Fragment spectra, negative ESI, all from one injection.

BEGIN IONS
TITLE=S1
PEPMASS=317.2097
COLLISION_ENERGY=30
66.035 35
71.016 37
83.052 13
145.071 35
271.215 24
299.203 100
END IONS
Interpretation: Ion formula probably C20H29O3-. Possibly formed in the source. Much of the strong signal is not assigned to this ion. Eluted at 1.8 min.

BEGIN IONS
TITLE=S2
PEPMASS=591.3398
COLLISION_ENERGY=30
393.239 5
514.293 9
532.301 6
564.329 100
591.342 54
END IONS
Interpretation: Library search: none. Candidate ion formulas, none certain: C30H47N4O8-, score 0.09. Mass differences fit HCN to 564.329. Eluted at 1.9 min.

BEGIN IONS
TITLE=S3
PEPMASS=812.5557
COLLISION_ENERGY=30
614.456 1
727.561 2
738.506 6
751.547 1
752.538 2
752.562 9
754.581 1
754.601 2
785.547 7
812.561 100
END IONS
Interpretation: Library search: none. No confident formula. Mass differences fit HCN to 785.547, C2H4O2 to 752.538. Eluted at 1.8 min.

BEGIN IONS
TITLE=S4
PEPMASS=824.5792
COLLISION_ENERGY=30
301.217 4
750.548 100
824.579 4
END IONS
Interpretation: Ion formula C46H83NO9P-; adduct and structure open. Eluted at 1.9 min.

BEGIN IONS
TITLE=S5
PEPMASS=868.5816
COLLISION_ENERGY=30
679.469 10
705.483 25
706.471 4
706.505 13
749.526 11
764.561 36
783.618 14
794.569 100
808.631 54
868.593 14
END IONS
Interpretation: Likely the lipid HexCer 37:2;O3 (C43H81NO9, [M+CF3COO]-). This ion alone may not settle the call. (p = 0.80). Eluted at 1.8 min.
Annotated peaks: m/z 679.469 C37H66F3O7-; m/z 794.569 C43H79F3NO8-

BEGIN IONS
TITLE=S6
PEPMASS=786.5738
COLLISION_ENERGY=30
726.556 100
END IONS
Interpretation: Ion formula probably C43H80NO11-. This scan alone may not settle the call. (p = 0.86). Eluted at 1.9 min.
Annotated peaks: m/z 726.556 C41H76NO9-

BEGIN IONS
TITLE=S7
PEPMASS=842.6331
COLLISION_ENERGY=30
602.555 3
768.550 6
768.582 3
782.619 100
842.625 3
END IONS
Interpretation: Ion formula probably C47H88NO11-. (p = 0.57). Eluted at 1.9 min.
Annotated peaks: m/z 782.619 C45H84NO9-; m/z 842.625 precursor

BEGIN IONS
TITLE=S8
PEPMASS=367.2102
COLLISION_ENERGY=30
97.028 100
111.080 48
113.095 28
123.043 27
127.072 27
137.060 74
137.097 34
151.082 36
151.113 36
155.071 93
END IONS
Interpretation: Ion formula probably C20H31O6-. This scan alone may not settle the call. (p = 0.79). Eluted at 1.8 min.
Annotated peaks: m/z 97.028 C5H5O2-; m/z 111.080 C7H11O-; m/z 123.043 C7H7O2-; m/z 137.060 C8H9O2-; m/z 137.097 C9H13O-; m/z 151.113 C10H15O-; m/z 155.071 C8H11O3-

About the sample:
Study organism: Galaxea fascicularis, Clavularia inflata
Instrument: ABI Sciex 6600 TripleTOF
Treatment: control (27 °C)
Material: whole coral holobiont
Time: 72 h
Method: HILIC, negative mode
Run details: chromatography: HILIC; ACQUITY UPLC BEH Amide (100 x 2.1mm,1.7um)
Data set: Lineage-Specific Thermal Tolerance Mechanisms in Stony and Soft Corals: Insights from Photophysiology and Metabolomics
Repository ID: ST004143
